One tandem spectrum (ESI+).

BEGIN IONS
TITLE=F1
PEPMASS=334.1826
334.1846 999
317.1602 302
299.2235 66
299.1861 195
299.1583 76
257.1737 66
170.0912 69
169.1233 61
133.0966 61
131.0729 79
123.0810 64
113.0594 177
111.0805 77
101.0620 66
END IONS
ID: Best ion formula, uncertain: C15H28NO7+. This spectrum alone may not be enough to confirm it. tR 0.5 min.

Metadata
Source: Homo sapiens
Study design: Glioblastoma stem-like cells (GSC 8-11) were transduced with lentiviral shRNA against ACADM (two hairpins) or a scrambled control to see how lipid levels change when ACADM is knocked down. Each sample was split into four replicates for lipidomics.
Sample: strain: GSC 8-11; genotype: ACADM knockdown (shACADM4); material: cultured cells
Study: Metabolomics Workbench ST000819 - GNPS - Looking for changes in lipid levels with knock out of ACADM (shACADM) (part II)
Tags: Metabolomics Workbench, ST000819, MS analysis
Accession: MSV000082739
